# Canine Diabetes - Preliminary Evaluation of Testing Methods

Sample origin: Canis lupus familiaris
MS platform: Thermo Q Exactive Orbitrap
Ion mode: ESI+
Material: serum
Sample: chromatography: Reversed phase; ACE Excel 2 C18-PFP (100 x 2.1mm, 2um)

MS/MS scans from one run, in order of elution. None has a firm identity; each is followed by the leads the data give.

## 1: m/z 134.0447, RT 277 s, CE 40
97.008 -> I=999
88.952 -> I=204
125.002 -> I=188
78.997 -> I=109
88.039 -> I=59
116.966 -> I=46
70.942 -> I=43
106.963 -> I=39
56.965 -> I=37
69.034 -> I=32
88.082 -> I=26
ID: Ion formula probably C4H8NO4+. Much of the strong signal is not assigned to this ion. The spectrum may be mixed.

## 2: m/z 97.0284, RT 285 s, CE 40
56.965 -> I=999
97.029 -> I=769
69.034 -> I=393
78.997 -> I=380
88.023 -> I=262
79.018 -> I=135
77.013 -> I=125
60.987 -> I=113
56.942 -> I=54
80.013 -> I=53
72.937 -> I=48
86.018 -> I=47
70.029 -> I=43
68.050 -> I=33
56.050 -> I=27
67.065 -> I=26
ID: Neutral losses: CO to 69.034. Ion formula probably C5H5O2+. The spectrum may be mixed.

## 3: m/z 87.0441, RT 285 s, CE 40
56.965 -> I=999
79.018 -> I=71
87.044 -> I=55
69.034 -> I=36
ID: Ion formula probably C4H7O2+. Possibly formed in the source. Much of the strong signal is not assigned to this ion.

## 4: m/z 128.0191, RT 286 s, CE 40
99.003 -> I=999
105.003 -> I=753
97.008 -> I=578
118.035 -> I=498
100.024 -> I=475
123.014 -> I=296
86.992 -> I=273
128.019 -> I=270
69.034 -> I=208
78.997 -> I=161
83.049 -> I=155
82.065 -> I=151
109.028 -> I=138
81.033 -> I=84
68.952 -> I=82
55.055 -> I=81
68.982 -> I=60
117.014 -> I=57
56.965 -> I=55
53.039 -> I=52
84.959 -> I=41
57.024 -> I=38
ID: Likely magnesium adduct ion: MgC3H6NO3+.

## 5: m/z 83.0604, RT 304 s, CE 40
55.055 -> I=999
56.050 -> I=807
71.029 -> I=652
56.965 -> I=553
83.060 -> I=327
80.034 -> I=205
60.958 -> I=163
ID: Neutral losses: HCN to 56.050. Composition C4H7N2+; not identified further. A better scan would help confirm this. The spectrum may be mixed.

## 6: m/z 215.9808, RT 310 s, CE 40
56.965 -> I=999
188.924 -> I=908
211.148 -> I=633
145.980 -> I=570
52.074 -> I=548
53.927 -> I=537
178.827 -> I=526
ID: Reads as inorganic or metal-containing ion.

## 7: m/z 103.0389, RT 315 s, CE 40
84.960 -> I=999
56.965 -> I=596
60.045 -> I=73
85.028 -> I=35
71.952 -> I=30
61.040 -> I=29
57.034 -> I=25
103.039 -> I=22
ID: Composition C4H7O3+; not identified further. A better scan would help confirm this. Much of the strong signal is not assigned to this ion. The spectrum may be mixed.

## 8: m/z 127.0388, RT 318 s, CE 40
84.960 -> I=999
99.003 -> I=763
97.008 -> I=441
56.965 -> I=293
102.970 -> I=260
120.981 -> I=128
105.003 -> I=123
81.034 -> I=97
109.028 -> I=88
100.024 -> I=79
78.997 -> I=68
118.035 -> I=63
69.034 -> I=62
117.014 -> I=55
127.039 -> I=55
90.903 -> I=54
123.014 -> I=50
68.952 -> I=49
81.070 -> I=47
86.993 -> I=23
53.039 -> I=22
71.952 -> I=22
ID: Ion formula probably C6H7O3+. Another ion of the same compound would help confirm this. Much of the strong signal is not assigned to this ion. The spectrum may be mixed.

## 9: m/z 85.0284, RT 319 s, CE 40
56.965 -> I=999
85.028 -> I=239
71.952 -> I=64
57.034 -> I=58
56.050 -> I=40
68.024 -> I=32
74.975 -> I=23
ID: Composition C4H5O2+; not identified further. Another ion of the same compound would help confirm this. Much of the strong signal is not assigned to this ion. The spectrum may be mixed.

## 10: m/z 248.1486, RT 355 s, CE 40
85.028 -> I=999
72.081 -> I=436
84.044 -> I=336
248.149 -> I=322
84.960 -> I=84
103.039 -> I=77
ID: Likely the lipid CAR 4:0;O (C11H21NO5, [M+H]+).

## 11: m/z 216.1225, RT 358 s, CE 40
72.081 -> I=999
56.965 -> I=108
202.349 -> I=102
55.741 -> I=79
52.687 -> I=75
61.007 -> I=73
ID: Composition C10H18NO4+; not identified further. Class: Carboxylic acids and derivatives.

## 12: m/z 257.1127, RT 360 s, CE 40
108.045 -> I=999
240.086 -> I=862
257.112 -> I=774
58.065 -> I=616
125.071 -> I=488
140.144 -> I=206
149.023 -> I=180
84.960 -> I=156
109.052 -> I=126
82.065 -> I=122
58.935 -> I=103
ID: Neutral losses: NH3 to 240.086, C5H8O4 to 125.071. [M+H]+ of C11H16N2O5; best candidate, uncertain: 1-(beta-Ribofuranosyl)-1,4-dihydronicotinamide, NC(=O)C1=CN(C2OC(CO)C(O)C2O)C=CC1.
Structure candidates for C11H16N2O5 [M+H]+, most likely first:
54% 1-(beta-Ribofuranosyl)-1,4-dihydronicotinamide, NC(=O)C1=CN(C2OC(CO)C(O)C2O)C=CC1
46% something else

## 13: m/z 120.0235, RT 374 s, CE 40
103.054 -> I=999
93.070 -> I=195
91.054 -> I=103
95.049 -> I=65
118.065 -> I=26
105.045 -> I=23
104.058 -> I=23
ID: Unassigned. The spectrum may be mixed.

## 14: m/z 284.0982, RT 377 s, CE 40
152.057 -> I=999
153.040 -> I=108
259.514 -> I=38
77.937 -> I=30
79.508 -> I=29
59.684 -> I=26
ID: Neutral losses: C5H8O4 to 152.057. C10H14N5O5+; most likely C10H13N5O5 as [M+H]+. No structure assigned.
Structure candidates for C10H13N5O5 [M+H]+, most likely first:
34% Guanosine, Nc1nc2c(ncn2C2OC(CO)C(O)C2O)c(=O)[nH]1
7% Crotonoside, Nc1nc(O)nc2c1ncn2C1OC(CO)C(O)C1O
59% something else

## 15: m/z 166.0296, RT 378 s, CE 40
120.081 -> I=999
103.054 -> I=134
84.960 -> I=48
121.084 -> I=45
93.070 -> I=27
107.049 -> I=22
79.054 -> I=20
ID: Unassigned. The spectrum may be mixed.

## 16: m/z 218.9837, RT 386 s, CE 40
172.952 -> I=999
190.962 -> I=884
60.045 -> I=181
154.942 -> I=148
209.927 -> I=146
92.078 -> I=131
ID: Reads as inorganic or metal-containing ion.

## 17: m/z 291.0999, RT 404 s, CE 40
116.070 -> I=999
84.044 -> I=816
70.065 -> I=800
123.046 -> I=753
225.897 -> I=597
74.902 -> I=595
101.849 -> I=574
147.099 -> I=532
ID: Ion formula probably C11H19N2O5S+.
Structure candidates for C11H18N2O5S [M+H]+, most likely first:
18% CS(=O)CCC(NC=O)C(=O)N1CCCC1C(=O)O (in silico)
82% something else

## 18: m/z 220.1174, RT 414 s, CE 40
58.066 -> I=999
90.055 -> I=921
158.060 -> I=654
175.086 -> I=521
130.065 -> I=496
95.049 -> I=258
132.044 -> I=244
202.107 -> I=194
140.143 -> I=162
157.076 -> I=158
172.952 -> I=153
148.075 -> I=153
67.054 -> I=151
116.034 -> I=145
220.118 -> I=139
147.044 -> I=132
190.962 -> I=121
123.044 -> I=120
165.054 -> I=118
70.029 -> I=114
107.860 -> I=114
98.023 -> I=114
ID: Neutral losses: H2O to 202.107, C6H10O5 to 58.066. [M+H]+ of C9H17NO5; best candidate, uncertain: pantothenic acid, CC(C)(CO)C(O)C(=O)NCCC(=O)O.
Structure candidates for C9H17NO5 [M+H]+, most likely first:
56% pantothenic acid, CC(C)(CO)C(O)C(=O)NCCC(=O)O
44% something else

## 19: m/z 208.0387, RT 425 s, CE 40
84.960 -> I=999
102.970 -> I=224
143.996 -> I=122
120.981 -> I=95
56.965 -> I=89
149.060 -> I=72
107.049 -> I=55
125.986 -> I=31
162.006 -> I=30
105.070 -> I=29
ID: Reads as inorganic or metal-containing ion.

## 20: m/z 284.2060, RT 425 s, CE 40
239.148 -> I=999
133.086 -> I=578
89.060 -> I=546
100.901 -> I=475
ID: Neutral losses: C2H7N to 239.148. Ion formula probably C12H30NO6+. This spectrum alone may not be enough to confirm it.

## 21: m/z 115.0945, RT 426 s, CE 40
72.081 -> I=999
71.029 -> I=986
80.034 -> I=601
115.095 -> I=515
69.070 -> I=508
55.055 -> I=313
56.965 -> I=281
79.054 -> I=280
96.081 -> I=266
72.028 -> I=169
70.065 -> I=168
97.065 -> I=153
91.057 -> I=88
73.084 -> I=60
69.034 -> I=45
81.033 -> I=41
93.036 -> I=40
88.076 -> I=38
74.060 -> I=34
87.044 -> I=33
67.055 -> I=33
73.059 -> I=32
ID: C6H12NO+; most likely C6H11NO as [M+H]+. No structure assigned. The selected precursor is its M+1 isotope peak. The spectrum may be mixed.

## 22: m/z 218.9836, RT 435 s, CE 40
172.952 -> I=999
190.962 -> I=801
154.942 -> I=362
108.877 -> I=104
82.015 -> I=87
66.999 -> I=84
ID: Reads as inorganic or metal-containing ion.
